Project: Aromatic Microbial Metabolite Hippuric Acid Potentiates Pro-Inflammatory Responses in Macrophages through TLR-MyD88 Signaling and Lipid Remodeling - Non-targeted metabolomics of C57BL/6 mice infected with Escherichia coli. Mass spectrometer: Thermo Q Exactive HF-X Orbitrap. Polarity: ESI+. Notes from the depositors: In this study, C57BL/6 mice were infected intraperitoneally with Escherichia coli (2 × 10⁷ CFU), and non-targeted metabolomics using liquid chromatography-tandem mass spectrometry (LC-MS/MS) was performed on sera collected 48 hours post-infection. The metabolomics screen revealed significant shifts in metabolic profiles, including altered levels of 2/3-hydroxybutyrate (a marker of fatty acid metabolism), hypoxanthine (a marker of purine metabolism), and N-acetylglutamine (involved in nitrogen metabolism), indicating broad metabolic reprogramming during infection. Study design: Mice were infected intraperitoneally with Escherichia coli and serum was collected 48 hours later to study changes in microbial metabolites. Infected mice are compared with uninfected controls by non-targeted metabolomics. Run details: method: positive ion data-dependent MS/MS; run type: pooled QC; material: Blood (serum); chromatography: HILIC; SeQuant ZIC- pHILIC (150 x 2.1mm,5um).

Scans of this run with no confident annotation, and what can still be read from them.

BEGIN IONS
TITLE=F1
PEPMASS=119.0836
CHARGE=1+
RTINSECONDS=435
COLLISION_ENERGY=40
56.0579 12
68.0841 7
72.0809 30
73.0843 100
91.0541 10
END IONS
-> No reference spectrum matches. Formula: undetermined. Small ions: 91.0541 C7H7+. The spectrum may be mixed.

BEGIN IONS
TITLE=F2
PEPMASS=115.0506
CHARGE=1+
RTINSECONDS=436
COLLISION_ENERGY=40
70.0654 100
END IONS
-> Ion formula C4H7N2O2+; adduct and structure open. A better scan would help confirm this. Some main peaks are unassigned, so the spectrum may be mixed.

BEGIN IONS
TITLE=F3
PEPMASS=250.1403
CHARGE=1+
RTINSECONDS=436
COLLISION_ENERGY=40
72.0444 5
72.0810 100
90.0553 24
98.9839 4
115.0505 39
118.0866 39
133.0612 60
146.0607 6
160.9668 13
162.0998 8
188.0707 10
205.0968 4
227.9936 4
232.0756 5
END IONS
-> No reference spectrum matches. Tentative formulas, best first: C9H20N3O5+ (score 0.63, explains 67%). Under C9H20N3O5+: main product ions: 133.0612 C4H9N2O3+, 118.0866 C5H12NO2+, 115.0505 C4H7N2O2+, 90.0553 C3H8NO2+, 72.0810 C4H10N+, 72.0444 C3H6NO+.

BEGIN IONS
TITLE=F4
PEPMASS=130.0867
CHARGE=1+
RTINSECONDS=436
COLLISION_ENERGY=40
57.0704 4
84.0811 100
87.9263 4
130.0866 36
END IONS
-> Likely formula C6H11NO2 ([M+H]+, ion C6H12NO2+).
Chance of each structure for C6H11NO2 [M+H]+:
Pipecolic acid, O=C(O)C1CCCCN1 (11%)
none of these (89%)
Peak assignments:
84.0811 C5H10N+
130.0866 precursor

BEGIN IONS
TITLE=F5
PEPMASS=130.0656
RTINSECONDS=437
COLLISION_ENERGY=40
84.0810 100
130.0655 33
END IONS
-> Ion formula C9H8N+; adduct and structure open. May be an in-source fragment. Some main peaks are unassigned, so the spectrum may be mixed. The spectrum may be mixed.

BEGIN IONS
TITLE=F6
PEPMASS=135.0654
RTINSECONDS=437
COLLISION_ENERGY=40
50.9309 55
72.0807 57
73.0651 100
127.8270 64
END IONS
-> Likely formula C5H10O4 ([M+H]+, ion C5H11O4+). Some main peaks are unassigned, so the spectrum may be mixed. The spectrum may be mixed.

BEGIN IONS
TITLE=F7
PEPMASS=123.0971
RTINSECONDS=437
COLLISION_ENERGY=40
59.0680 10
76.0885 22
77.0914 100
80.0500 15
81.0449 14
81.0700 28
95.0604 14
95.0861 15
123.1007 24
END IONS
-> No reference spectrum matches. Formula: undetermined. Precursor loses CH2O2 to 77.0914.

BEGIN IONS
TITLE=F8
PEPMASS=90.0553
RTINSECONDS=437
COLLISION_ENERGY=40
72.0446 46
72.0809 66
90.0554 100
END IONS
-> Ion formula C3H8NO2+; adduct and structure open.

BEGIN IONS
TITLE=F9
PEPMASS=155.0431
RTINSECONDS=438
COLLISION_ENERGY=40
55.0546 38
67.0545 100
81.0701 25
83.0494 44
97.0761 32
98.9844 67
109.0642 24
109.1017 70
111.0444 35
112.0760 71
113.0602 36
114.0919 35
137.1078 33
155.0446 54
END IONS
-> Ion formula C4H8N2NaO3+; adduct and structure open. Another ion of the same compound would help confirm this. Some main peaks are unassigned, so the spectrum may be mixed.

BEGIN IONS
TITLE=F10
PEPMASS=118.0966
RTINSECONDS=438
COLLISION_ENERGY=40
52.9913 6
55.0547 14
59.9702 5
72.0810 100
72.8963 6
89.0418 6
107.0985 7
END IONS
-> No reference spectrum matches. Formula: undetermined. Small ions: 72.0810 C4H10N+. The spectrum may be mixed.

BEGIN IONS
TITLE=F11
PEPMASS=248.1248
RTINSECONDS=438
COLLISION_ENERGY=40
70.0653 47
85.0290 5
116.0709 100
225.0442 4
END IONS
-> Tentative composition C9H18N3O5+.
Peak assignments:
70.0653 C4H8N+
85.0290 C4H5O2+
116.0709 C5H10NO2+

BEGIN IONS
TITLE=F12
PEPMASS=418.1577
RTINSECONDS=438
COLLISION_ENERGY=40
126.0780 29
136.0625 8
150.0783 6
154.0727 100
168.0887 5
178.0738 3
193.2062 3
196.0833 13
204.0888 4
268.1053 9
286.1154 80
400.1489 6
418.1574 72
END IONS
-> Likely formula C15H23N5O9 ([M+H]+, ion C15H24N5O9+).
Peak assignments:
136.0625 C5H6N5+
150.0783 C6H8N5+
154.0727 C5H8N5O+
168.0887 C6H10N5O+
196.0833 C7H10N5O2+
204.0888 C9H10N5O+
268.1053 C10H14N5O4+
286.1154 C10H16N5O5+
400.1489 C15H22N5O8+
418.1574 precursor

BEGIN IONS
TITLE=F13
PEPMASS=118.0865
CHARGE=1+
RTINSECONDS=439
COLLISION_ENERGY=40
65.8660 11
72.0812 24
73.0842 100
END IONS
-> Tentative composition C5H12NO2+. May be an in-source fragment. Some main peaks are unassigned, so the spectrum may be mixed.

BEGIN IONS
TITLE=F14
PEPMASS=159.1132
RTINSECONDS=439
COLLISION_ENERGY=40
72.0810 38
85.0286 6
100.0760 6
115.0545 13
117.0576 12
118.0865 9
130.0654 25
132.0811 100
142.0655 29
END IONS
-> Tentative composition C7H15N2O2+. Another ion of the same compound would help confirm this. The spectrum may be mixed.

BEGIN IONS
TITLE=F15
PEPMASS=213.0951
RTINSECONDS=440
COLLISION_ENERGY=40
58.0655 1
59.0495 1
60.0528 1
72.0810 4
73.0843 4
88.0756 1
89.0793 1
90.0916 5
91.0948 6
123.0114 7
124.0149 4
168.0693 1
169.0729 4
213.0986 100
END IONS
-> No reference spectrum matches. Formula: undetermined. Small ions: 90.0916 C4H12NO+, 88.0756 C4H10NO+, 59.0495 C3H7O+, 58.0655 C3H8N+. The spectrum may be mixed.

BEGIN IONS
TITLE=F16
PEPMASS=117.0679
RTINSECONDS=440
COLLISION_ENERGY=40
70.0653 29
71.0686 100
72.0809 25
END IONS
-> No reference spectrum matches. Formula: undetermined. Small ions: 70.0653 C4H8N+. Possible markers: 70.0653 (proline immonium). The spectrum may be mixed.

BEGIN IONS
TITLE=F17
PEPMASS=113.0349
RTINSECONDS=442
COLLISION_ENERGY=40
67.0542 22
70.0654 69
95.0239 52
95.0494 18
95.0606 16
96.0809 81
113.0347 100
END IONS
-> Tentative composition C4H5N2O2+. The call may need more than this one scan. The spectrum may be mixed.

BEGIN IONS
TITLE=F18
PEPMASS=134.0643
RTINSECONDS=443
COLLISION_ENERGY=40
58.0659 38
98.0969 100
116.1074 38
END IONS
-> Tentative composition C4H9N2O3+. What was isolated is the M+1 isotope of that ion.

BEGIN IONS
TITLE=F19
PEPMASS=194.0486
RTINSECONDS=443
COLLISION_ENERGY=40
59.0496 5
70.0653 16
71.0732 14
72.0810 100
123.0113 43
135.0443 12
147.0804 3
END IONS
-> Tentative composition C6H12NO4S+. The spectrum may be mixed.
Peak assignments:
59.0496 C3H7O+
70.0653 C4H8N+
72.0810 C4H10N+
123.0113 C3H7O3S+

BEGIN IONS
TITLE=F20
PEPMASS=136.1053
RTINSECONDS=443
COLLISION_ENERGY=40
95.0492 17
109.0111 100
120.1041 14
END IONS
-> Tentative composition C6H15O3+. What was isolated is the M+1 isotope of that ion. The spectrum may be mixed.

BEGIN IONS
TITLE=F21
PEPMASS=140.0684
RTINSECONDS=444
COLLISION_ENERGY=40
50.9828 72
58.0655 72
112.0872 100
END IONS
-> Tentative composition C5H11NNaO2+. Another ion of the same compound would help confirm this.

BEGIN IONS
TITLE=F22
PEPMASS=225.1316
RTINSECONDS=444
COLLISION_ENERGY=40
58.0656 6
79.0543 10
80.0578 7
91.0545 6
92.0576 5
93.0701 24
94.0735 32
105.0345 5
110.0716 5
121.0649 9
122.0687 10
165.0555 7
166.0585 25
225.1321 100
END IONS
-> Ion formula C12H18NO3+; adduct and structure open. What was isolated is the M+1 isotope of that ion.

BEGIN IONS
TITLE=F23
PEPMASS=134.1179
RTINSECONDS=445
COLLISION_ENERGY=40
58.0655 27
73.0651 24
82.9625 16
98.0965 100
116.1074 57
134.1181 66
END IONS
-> [M+H]+ of C6H15NO2, probably Diisopropanolamine, CC(O)CNCC(C)O. The spectrum may be mixed.
Chance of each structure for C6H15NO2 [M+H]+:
Diisopropanolamine, CC(O)CNCC(C)O (87%)
none of these (13%)
Peak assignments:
58.0655 C3H8N+
73.0651 C4H9O+
98.0965 C6H12N+
116.1074 C6H14NO+
134.1181 precursor

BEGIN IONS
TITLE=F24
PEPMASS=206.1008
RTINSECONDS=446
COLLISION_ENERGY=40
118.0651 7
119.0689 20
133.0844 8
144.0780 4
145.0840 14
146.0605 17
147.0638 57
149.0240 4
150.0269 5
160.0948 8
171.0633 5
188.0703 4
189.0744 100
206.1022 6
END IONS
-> Ion formula C11H13N2O2+; adduct and structure open. What was isolated is the M+1 isotope of that ion.

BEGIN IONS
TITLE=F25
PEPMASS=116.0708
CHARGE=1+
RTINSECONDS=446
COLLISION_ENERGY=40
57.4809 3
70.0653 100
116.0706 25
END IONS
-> Ion formula C5H10NO2+; adduct and structure open. A better scan would help confirm this.
Chance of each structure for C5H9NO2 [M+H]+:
Proline, O=C(O)C1CCCN1 (32%)
none of these (68%)
Peak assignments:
70.0653 C4H8N+
116.0706 precursor

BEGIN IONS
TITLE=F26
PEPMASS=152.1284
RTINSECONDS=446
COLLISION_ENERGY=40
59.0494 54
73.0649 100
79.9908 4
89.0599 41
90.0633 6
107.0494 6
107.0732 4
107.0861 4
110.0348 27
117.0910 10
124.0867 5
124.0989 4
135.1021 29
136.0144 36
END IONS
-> Tentatively 2-(2-Ethoxyethoxy)ethanol, CCOCCOCCO or a related isomer (C6H14O3, [M+NH4]+).
Chance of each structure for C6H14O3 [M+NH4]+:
2-(2-Ethoxyethoxy)ethanol, CCOCCOCCO (46%)
none of these (54%)
Peak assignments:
59.0494 C3H7O+
73.0649 C4H9O+
89.0599 C4H9O2+
117.0910 C6H13O2+
135.1021 C6H15O3+

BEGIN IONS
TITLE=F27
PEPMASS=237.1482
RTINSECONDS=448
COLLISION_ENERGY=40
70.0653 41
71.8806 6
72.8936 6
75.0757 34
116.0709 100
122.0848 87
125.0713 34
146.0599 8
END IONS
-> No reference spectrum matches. Formula: undetermined. Small ions: 70.0653 C4H8N+. Possible markers: 70.0653 (proline immonium).

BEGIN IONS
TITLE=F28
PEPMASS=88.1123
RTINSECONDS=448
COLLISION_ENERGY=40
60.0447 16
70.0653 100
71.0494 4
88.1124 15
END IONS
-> Tentative composition C5H14N+. The spectrum may be mixed.

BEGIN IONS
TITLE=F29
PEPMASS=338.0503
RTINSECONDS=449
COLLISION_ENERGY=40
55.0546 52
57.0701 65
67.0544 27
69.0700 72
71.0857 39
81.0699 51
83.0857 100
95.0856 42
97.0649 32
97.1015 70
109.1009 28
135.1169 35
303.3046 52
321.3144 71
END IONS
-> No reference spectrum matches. Formula: undetermined. Small ions: 135.1169 C10H15+, 109.1009 C8H13+, 97.1015 C7H13+, 97.0649 C6H9O+, 95.0856 C7H11+, 83.0857 C6H11+, 81.0699 C6H9+, 71.0857 C5H11+, 69.0700 C5H9+, 67.0544 C5H7+, 57.0701 C4H9+, 55.0546 C4H7+. The spectrum may be mixed.
